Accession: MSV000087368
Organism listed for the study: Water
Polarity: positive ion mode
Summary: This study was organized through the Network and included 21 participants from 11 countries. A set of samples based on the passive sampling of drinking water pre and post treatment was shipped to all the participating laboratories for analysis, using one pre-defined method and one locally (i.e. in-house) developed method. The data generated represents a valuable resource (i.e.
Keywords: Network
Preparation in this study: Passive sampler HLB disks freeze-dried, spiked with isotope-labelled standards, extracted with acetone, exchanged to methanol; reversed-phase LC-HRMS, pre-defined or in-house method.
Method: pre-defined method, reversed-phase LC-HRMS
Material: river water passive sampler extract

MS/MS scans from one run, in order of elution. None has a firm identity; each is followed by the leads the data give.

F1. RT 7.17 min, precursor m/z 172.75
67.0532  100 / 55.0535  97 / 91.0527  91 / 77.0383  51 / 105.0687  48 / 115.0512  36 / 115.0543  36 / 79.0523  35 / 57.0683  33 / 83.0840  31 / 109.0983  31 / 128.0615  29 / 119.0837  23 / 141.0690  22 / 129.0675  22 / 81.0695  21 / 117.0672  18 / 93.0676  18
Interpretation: No confident match or formula.

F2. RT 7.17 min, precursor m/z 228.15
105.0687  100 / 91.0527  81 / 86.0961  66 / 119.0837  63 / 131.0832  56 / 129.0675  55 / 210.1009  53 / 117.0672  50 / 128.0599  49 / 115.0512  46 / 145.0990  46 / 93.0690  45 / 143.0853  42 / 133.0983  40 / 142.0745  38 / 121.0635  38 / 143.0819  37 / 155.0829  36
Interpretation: Small ions: 143.0853 C11H11+, 86.0961 C5H12N+. Possible markers: 86.0961 (leucine or isoleucine immonium).

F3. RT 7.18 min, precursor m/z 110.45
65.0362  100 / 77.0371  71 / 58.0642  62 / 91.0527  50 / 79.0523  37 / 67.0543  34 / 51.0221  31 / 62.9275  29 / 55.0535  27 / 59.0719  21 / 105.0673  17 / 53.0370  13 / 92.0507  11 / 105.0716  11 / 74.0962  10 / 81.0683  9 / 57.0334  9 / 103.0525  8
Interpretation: Unknown.

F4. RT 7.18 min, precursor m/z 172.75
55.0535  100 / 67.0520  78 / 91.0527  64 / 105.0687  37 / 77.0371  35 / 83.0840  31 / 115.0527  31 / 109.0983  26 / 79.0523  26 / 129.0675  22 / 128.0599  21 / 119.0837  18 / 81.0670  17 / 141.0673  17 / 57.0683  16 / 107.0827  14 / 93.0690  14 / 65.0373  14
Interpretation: No annotation.

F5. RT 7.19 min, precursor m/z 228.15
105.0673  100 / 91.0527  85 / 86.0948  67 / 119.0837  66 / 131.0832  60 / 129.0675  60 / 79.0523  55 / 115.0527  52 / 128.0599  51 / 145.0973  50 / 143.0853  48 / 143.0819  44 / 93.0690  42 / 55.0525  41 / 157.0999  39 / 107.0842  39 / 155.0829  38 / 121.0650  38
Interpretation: Small ions: 143.0853 C11H11+.

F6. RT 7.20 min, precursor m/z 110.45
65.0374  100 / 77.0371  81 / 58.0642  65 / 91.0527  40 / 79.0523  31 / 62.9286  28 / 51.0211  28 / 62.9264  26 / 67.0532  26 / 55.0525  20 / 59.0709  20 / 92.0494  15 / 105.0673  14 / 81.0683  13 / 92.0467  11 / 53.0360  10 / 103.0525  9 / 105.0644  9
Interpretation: Unassigned.

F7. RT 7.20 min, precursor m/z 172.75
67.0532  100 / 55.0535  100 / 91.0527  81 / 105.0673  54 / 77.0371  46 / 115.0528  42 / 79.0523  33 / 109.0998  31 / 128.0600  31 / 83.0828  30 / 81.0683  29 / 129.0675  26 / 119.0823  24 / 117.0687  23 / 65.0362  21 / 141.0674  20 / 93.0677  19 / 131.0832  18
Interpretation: Not annotated.

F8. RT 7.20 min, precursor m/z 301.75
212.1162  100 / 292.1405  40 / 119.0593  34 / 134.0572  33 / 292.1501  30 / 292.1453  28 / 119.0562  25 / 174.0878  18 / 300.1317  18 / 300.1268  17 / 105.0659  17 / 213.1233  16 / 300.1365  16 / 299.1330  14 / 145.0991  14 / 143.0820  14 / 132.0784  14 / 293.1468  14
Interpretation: No annotation.

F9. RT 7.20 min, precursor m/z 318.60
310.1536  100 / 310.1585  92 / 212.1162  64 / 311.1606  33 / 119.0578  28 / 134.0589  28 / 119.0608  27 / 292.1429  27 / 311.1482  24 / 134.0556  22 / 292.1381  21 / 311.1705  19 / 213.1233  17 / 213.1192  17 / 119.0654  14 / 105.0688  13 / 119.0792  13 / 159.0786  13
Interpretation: No confident match or formula.

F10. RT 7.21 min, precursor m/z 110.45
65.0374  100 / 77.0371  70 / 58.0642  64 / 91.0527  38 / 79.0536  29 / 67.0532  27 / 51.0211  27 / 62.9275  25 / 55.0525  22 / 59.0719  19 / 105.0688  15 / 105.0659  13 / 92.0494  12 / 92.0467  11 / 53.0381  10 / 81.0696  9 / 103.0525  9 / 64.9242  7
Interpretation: Not annotated.

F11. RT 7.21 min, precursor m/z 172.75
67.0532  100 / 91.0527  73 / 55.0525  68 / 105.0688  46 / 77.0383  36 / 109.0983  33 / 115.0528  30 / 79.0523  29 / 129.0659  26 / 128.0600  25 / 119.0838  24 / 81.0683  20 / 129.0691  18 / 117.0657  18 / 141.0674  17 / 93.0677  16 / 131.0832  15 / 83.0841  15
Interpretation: Unknown.

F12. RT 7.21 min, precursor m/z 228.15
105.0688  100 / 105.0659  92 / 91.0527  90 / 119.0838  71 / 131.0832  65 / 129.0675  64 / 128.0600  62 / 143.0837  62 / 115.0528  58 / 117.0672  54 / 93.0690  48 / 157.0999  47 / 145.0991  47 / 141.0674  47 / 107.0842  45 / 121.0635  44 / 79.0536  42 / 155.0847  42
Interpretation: No confident match or formula.

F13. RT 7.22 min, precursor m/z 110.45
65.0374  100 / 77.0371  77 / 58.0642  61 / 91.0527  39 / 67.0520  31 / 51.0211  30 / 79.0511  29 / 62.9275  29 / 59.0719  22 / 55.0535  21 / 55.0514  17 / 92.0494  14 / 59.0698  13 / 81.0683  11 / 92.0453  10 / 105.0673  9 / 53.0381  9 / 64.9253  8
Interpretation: Unknown.

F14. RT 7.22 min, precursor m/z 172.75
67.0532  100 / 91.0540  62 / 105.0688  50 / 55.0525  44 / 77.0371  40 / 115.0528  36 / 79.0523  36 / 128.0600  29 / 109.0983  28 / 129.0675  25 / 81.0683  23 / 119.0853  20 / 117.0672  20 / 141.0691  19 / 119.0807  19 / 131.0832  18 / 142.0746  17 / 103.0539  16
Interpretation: Unknown.

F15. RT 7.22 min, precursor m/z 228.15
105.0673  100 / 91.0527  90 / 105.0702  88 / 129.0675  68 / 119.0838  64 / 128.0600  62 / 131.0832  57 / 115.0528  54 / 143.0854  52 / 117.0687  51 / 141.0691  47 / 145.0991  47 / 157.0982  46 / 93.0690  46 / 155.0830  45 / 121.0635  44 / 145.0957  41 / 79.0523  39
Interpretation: Small ions: 143.0854 C11H11+, 105.0702 C8H9+.

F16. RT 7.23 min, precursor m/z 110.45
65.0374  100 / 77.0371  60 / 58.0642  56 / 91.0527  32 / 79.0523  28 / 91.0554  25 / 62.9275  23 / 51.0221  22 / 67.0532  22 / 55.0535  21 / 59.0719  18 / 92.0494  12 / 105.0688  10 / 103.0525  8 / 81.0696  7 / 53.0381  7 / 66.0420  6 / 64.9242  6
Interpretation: Unassigned.

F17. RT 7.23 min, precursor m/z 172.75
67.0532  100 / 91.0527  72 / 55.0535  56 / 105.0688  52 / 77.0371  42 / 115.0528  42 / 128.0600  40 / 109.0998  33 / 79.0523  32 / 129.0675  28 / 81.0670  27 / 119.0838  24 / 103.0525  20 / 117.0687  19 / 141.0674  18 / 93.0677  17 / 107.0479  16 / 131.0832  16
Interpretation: Unassigned.

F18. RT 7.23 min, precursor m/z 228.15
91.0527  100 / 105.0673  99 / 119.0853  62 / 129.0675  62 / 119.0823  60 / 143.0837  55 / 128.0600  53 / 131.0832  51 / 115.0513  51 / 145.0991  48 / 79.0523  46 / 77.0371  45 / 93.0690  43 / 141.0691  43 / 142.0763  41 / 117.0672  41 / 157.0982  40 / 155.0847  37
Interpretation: Small ions: 119.0853 C9H11+.

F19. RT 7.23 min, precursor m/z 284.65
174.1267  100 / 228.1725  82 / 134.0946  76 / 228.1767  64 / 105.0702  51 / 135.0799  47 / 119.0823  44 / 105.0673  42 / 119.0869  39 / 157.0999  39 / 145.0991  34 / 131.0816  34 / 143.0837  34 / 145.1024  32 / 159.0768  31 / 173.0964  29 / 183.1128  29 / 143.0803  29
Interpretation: Unassigned.

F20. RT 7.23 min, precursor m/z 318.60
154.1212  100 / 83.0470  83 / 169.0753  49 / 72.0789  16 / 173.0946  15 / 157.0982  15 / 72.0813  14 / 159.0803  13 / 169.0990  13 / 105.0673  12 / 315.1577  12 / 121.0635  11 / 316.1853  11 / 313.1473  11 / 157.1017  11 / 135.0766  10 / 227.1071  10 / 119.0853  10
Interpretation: Small ions: 72.0813 C4H10N+.

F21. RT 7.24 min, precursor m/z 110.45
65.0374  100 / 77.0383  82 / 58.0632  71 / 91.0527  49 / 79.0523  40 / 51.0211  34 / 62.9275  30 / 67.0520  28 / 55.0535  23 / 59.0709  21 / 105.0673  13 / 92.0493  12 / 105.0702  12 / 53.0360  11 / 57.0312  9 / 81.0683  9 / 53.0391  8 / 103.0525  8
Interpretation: Unknown.

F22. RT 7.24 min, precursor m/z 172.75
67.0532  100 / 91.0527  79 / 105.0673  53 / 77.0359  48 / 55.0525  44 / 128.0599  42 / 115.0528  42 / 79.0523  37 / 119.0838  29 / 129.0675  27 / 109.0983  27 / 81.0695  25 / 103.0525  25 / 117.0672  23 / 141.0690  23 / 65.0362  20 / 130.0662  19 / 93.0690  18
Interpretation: Unassigned.

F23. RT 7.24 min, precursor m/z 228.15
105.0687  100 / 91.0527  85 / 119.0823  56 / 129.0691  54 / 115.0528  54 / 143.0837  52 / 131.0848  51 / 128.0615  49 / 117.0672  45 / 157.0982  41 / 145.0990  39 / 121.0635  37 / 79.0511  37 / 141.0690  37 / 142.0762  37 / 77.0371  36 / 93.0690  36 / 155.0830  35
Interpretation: Not annotated.

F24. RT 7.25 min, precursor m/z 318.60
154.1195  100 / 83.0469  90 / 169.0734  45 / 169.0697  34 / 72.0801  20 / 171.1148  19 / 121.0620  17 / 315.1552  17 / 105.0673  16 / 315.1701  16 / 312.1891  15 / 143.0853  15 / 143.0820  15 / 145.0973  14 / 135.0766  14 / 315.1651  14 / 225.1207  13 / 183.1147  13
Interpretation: No annotation.

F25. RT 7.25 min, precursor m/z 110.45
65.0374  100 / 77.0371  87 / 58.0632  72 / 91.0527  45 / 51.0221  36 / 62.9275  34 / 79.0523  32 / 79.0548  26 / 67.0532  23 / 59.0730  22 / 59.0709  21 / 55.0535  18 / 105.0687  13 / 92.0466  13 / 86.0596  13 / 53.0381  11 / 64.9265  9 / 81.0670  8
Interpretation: Unknown.
